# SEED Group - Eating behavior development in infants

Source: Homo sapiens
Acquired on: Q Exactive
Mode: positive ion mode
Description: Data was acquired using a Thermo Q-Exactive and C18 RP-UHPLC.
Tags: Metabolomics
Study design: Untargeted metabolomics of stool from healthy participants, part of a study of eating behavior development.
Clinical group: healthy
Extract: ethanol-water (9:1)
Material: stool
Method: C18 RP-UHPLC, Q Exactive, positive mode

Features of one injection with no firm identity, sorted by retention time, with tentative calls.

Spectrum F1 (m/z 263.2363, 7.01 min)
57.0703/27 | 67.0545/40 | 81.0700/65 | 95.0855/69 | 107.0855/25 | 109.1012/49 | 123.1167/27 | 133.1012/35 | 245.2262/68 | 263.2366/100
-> The ion is C18H31O+.
Assigned peaks: 57.0703 C4H9+; 67.0545 C5H7+; 81.0700 C6H9+; 95.0855 C7H11+; 107.0855 C8H11+; 109.1012 C8H13+; 123.1167 C9H15+; 245.2262 C18H29+ (H2O lost); 263.2366 C18H31O+ (precursor)

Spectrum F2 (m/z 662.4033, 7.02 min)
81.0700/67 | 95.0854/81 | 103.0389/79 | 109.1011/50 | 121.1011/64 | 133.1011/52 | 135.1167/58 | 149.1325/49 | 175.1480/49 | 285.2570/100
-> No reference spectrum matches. Formula: undetermined. By mass alone: 149.1325 C11H17+, 135.1167 C10H15+, 121.1011 C9H13+, 109.1011 C8H13+, 103.0389 C4H7O3+, 95.0854 C7H11+, 81.0700 C6H9+.

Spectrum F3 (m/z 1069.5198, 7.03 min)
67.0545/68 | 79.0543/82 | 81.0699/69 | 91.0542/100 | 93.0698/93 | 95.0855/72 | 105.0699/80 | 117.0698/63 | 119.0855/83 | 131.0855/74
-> C51H82NaO22+; most likely C51H82O22 as [M+Na]+. No structure assigned. Another ion of the same compound would help confirm this.
Assigned peaks: 67.0545 C5H7+; 79.0543 C6H7+; 81.0699 C6H9+; 91.0542 C7H7+; 93.0698 C7H9+; 95.0855 C7H11+; 105.0699 C8H9+; 117.0698 C9H9+; 119.0855 C9H11+; 131.0855 C10H11+

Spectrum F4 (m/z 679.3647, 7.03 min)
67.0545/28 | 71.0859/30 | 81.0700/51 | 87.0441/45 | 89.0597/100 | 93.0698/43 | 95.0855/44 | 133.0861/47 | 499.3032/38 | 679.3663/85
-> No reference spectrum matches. Ranked ion formulas (unconfirmed): C31H55N2O14+ 0.26. Losses from the precursor: C6H12O6 to 499.3032. By mass alone: 95.0855 C7H11+, 93.0698 C7H9+, 89.0597 C4H9O2+, 87.0441 C4H7O2+, 81.0700 C6H9+, 71.0859 C5H11+, 67.0545 C5H7+.

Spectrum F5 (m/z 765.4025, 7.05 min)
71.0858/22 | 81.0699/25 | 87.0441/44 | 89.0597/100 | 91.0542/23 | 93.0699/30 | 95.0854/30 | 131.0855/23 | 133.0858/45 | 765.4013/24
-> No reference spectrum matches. Formula: undetermined. By mass alone: 131.0855 C10H11+, 95.0854 C7H11+, 93.0699 C7H9+, 91.0542 C7H7+, 89.0597 C4H9O2+, 87.0441 C4H7O2+, 81.0699 C6H9+, 71.0858 C5H11+.

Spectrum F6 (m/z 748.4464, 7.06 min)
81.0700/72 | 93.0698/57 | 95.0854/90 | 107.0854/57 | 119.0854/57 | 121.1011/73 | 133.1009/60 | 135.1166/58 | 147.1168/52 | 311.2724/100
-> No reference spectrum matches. Ranked ion formulas (unconfirmed): C37H66NO14+ 0.55. The first would be C37H62O14 as [M+NH4]+. Assuming C37H66NO14+: fragment formulas: 311.2724 C23H35+, 147.1168 C11H15+, 135.1166 C10H15+, 121.1011 C9H13+, 119.0854 C9H11+, 107.0854 C8H11+, 95.0854 C7H11+, 93.0698 C7H9+, 81.0700 C6H9+.

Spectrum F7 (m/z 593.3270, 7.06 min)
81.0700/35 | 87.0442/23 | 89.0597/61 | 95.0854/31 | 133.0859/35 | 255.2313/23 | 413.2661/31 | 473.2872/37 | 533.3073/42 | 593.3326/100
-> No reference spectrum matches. Ranked ion formulas (unconfirmed): C27H49N2O12+ 0.21. Losses from the precursor: C2H4O2 to 533.3073, C6H12O6 to 413.2661. By mass alone: 95.0854 C7H11+, 89.0597 C4H9O2+, 87.0442 C4H7O2+, 81.0700 C6H9+.

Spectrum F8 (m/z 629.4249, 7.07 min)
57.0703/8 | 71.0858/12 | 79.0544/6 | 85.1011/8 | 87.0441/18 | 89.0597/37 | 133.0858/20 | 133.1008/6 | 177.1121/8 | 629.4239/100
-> C32H62NaO10+; most likely C32H62O10 as [M+Na]+. No structure assigned. Another ion of the same compound would help confirm this.
Assigned peaks: 57.0703 C4H9+; 71.0858 C5H11+; 79.0544 C6H7+; 85.1011 C6H13+; 87.0441 C4H7O2+; 89.0597 C4H9O2+; 177.1121 C8H17O4+; 629.4239 C32H62NaO10+ (precursor)

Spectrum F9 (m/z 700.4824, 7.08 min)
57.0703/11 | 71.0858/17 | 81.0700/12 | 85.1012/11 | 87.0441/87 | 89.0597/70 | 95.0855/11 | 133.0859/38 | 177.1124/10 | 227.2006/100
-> [M+NH4]+ of C34H66O13; probably CCCCCCCCCCCC(=O)OCCOCCOCCOCCOCCOCCOCCOCCOCCOCCOC(C)=O or a near isomer.
Possible structures for C34H66O13 [M+NH4]+ (probability): CCCCCCCCCCCC(=O)OCCOCCOCCOCCOCCOCCOCCOCCOCCOCCOC(C)=O (0.70); CCCCCCCCCCCC(=O)OCCOCCOCCOCCOCCOCCOCCOCCOCCOCCC(=O)OC (0.03); other (0.27)
Assigned peaks: 57.0703 C4H9+; 71.0858 C5H11+; 81.0700 C6H9+; 85.1012 C6H13+; 87.0441 C4H7O2+; 89.0597 C4H9O2+; 95.0855 C7H11+; 177.1124 C8H17O4+; 227.2006 C14H27O2+

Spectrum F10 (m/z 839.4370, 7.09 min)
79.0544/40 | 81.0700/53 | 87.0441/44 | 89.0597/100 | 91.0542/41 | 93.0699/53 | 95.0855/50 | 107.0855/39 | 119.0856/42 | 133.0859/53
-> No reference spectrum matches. Formula: undetermined. By mass alone: 119.0856 C9H11+, 107.0855 C8H11+, 95.0855 C7H11+, 93.0699 C7H9+, 91.0542 C7H7+, 89.0597 C4H9O2+, 87.0441 C4H7O2+, 81.0700 C6H9+, 79.0544 C6H7+.

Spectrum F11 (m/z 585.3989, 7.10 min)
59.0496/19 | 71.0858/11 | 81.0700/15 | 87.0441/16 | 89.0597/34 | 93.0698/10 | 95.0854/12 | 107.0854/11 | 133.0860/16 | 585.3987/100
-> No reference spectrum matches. Ranked ion formulas (unconfirmed): C32H57O9+ 0.79. The first would be C32H56O9 as [M+H]+. Assuming C32H57O9+: peaks explained: 107.0854 C8H11+, 95.0854 C7H11+, 93.0698 C7H9+, 87.0441 C4H7O2+, 81.0700 C6H9+, 71.0858 C5H11+, 59.0496 C3H7O+.

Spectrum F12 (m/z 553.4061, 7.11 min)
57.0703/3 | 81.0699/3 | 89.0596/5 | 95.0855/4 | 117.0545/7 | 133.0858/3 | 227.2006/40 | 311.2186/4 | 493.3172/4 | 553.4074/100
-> C30H58NaO7+; most likely C30H58O7 as [M+Na]+. No structure assigned. Another ion of the same compound would help confirm this.
Assigned peaks: 57.0703 C4H9+; 81.0699 C6H9+; 95.0855 C7H11+; 117.0545 C5H9O3+; 227.2006 C14H27O2+; 311.2186 C16H32NaO4+; 553.4074 C30H58NaO7+ (precursor)

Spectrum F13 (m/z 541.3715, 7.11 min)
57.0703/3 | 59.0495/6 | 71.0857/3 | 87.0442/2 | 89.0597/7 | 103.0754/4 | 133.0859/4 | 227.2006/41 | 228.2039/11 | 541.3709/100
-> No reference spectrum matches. Ranked ion formulas (unconfirmed): C30H53O8+ 0.25; C28H54NaO8+ 0.10. By mass alone: 103.0754 C5H11O2+, 89.0597 C4H9O2+, 87.0442 C4H7O2+, 71.0857 C5H11+, 59.0495 C3H7O+, 57.0703 C4H9+.

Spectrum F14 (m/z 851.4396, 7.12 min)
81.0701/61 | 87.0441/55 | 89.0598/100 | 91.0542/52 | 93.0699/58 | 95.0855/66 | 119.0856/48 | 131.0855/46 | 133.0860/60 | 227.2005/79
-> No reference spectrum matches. Formula: undetermined. By mass alone: 131.0855 C10H11+, 119.0856 C9H11+, 95.0855 C7H11+, 93.0699 C7H9+, 91.0542 C7H7+, 89.0598 C4H9O2+, 87.0441 C4H7O2+, 81.0701 C6H9+.

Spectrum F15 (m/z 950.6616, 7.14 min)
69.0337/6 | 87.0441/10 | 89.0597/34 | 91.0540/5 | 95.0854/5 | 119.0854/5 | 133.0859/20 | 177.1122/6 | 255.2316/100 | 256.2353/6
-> [M+NH4]+ of C46H92O18; probably CCCCCCCCCCCCCC(=O)OCCOCCOCCOCCOCCOCCOCCOCCOCCOCCOCCOCCOCCOCCOCCOCCO or a near isomer.
Possible structures for C46H92O18 [M+NH4]+ (probability): CCCCCCCCCCCCCC(=O)OCCOCCOCCOCCOCCOCCOCCOCCOCCOCCOCCOCCOCCOCCOCCOCCO (0.71); other (0.29)
Assigned peaks: 69.0337 C4H5O+; 87.0441 C4H7O2+; 89.0597 C4H9O2+; 91.0540 C7H7+; 95.0854 C7H11+; 119.0854 C9H11+; 177.1122 C8H17O4+; 255.2316 C16H31O2+

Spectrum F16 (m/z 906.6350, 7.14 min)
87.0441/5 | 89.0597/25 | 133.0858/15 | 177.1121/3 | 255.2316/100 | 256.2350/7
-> [M+NH4]+ of C44H88O17; probably CCCCCCCCCCCCCC(=O)OCCOCCOCCOCCOCCOCCOCCOCCOCCOCCOCCOCCOCCOCCOCCO or a near isomer. Likely class: Fatty Acyls.
Possible structures for C44H88O17 [M+NH4]+ (probability): CCCCCCCCCCCCCC(=O)OCCOCCOCCOCCOCCOCCOCCOCCOCCOCCOCCOCCOCCOCCOCCO (0.77); other (0.23)
Assigned peaks: 87.0441 C4H7O2+; 89.0597 C4H9O2+; 255.2316 C16H31O2+

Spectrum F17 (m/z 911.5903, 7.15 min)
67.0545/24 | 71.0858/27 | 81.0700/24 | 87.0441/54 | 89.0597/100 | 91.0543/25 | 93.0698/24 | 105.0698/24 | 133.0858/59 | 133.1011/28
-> [M+Na]+ of C44H88O17; probably CCCCCCCCCCCCCC(=O)OCCOCCOCCOCCOCCOCCOCCOCCOCCOCCOCCOCCOCCOCCOCCO or a near isomer. Another ion of the same compound would help confirm this.
Assigned peaks: 67.0545 C5H7+; 71.0858 C5H11+; 81.0700 C6H9+; 87.0441 C4H7O2+; 89.0597 C4H9O2+; 91.0543 C7H7+; 93.0698 C7H9+; 105.0698 C8H9+

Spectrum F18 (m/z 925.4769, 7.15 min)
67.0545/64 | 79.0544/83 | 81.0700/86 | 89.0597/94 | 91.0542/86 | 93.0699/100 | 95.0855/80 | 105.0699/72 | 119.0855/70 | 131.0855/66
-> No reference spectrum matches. Formula: undetermined. By mass alone: 131.0855 C10H11+, 119.0855 C9H11+, 105.0699 C8H9+, 95.0855 C7H11+, 93.0699 C7H9+, 91.0542 C7H7+, 89.0597 C4H9O2+, 81.0700 C6H9+, 79.0544 C6H7+, 67.0545 C5H7+.

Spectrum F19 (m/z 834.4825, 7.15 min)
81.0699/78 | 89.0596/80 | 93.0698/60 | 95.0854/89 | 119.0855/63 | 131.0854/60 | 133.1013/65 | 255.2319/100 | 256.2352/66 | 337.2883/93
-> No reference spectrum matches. Formula: undetermined. By mass alone: 131.0854 C10H11+, 119.0855 C9H11+, 95.0854 C7H11+, 93.0698 C7H9+, 89.0596 C4H9O2+, 81.0699 C6H9+.

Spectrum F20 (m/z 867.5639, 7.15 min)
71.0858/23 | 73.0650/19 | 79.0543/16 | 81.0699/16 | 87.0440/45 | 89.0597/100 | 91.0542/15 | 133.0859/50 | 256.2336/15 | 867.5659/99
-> Tentatively CCCCCCCCCCCCCC(=O)OCCOCCOCCOCCOCCOCCOCCOCCOCCOCCOCCOCCOCCOCCO or a related isomer (C42H84O16, [M+Na]+). Another ion of the same compound would help confirm this.
Assigned peaks: 71.0858 C5H11+; 73.0650 C4H9O+; 79.0543 C6H7+; 81.0699 C6H9+; 87.0440 C4H7O2+; 89.0597 C4H9O2+; 91.0542 C7H7+; 867.5659 C42H84NaO16+ (precursor)

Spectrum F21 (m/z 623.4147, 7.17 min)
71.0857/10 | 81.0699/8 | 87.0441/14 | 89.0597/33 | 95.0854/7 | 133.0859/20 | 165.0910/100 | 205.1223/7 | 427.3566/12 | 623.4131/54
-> Tentative composition C33H60NaO9+. Another ion of the same compound would help confirm this.
Assigned peaks: 71.0857 C5H11+; 81.0699 C6H9+; 87.0441 C4H7O2+; 95.0854 C7H11+; 165.0910 C10H13O2+; 205.1223 C13H17O2+; 427.3566 C27H48NaO2+; 623.4131 C33H60NaO9+ (precursor)

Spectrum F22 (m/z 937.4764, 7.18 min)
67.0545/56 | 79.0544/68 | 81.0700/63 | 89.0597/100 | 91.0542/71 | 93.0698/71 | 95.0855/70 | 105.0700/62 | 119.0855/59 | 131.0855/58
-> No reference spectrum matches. Formula: undetermined. By mass alone: 131.0855 C10H11+, 119.0855 C9H11+, 105.0700 C8H9+, 95.0855 C7H11+, 93.0698 C7H9+, 91.0542 C7H7+, 89.0597 C4H9O2+, 81.0700 C6H9+, 79.0544 C6H7+, 67.0545 C5H7+.

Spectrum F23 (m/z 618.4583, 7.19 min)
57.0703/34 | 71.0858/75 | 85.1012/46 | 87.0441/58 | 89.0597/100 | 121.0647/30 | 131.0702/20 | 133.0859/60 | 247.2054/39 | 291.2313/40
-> Tentative composition C33H64NO9+.
Assigned peaks: 57.0703 C4H9+; 71.0858 C5H11+; 85.1012 C6H13+; 87.0441 C4H7O2+; 121.0647 C8H9O+; 131.0702 C6H11O3+; 247.2054 C17H27O+; 291.2313 C19H31O2+

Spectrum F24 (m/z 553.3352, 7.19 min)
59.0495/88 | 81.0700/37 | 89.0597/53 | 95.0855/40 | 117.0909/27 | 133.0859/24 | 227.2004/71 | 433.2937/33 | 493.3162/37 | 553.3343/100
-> C28H50NaO9+; most likely C28H50O9 as [M+Na]+. No structure assigned.
Assigned peaks: 59.0495 C3H7O+; 81.0700 C6H9+; 89.0597 C4H9O2+; 95.0855 C7H11+; 117.0909 C6H13O2+; 227.2004 C14H27O2+; 493.3162 C28H45O7+ (H5NaO2 lost); 553.3343 C28H50NaO9+ (precursor)

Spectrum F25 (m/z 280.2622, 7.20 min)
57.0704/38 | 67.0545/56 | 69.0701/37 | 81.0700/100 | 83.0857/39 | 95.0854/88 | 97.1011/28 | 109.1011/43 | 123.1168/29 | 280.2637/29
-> Tentatively the lipid FA 18:2 amide (C18H33NO, [M+H]+).
Assigned peaks: 57.0704 C4H9+; 67.0545 C5H7+; 69.0701 C5H9+; 81.0700 C6H9+; 83.0857 C6H11+; 95.0854 C7H11+; 97.1011 C7H13+; 109.1011 C8H13+; 123.1168 C9H15+; 280.2637 C18H34NO+ (precursor)

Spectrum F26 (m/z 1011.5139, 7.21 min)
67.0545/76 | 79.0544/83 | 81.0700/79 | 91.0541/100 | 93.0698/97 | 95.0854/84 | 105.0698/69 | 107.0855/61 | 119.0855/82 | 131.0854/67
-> Tentative composition C49H80NaO20+. Another ion of the same compound would help confirm this.
Assigned peaks: 67.0545 C5H7+; 79.0544 C6H7+; 81.0700 C6H9+; 91.0541 C7H7+; 93.0698 C7H9+; 95.0854 C7H11+; 105.0698 C8H9+; 107.0855 C8H11+; 119.0855 C9H11+; 131.0854 C10H11+

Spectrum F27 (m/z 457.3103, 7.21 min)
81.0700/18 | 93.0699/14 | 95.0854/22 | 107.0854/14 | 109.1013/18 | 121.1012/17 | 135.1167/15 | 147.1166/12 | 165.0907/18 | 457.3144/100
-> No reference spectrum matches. Ranked ion formulas (unconfirmed): C32H41O2+ 0.76. Assuming C32H41O2+: assigned ions: 165.0907 C10H13O2+, 147.1166 C11H15+, 135.1167 C10H15+, 121.1012 C9H13+, 109.1013 C8H13+, 107.0854 C8H11+, 95.0854 C7H11+, 93.0699 C7H9+, 81.0700 C6H9+.

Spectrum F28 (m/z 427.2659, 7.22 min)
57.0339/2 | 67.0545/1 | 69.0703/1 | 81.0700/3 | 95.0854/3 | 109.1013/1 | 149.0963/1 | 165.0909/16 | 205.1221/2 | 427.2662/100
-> Tentative composition C21H40NaO7+. Another ion of the same compound would help confirm this.
Assigned peaks: 57.0339 C3H5O+; 67.0545 C5H7+; 69.0703 C5H9+; 81.0700 C6H9+; 95.0854 C7H11+; 109.1013 C8H13+; 149.0963 C10H13O+; 165.0909 C10H13O2+; 205.1221 C13H17O2+; 427.2662 C21H40NaO7+ (precursor)

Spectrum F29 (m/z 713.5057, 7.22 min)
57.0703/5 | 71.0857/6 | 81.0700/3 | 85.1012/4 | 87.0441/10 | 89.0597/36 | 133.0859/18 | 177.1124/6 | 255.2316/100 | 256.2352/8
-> Tentatively CCCCCCCCCCCCCC(=O)OCCOCCOCCOCCOCCOCCOCCOCCOCCOCCOCCO or a related isomer (C36H72O13, [M+H]+). This scan alone may not settle the call.
Possible structures for C36H72O13 [M+H]+ (probability): CCCCCCCCCCCCCC(=O)OCCOCCOCCOCCOCCOCCOCCOCCOCCOCCOCCO (0.57); other (0.43)
Assigned peaks: 57.0703 C4H9+; 71.0857 C5H11+; 85.1012 C6H13+; 87.0441 C4H7O2+; 89.0597 C4H9O2+; 177.1124 C8H17O4+; 255.2316 C16H31O2+

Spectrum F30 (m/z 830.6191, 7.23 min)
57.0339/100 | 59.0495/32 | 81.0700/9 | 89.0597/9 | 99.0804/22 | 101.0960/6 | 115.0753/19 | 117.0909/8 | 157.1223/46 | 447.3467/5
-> Tentative composition C42H88NO14+.
Possible structures for C42H84O14 [M+NH4]+ (probability): C=CCOCC(C)OCC(C)OCC(C)OCC(C)OCC(C)OCC(C)OCC(C)OCC(C)OCC(C)OCC(C)OCC(C)OCC(C)OCC(C)O (in silico) (0.08); C=CCOC(C)COC(C)COC(C)COC(C)COC(C)COC(C)COC(C)COC(C)COC(C)COC(C)COC(C)COC(C)COC(C)CO (in silico) (0.05); other (0.87)
Assigned peaks: 57.0339 C3H5O+; 59.0495 C3H7O+; 81.0700 C6H9+; 89.0597 C4H9O2+; 99.0804 C6H11O+; 101.0960 C6H13O+; 115.0753 C6H11O2+; 117.0909 C6H13O2+; 157.1223 C9H17O2+; 447.3467 C28H47O4+
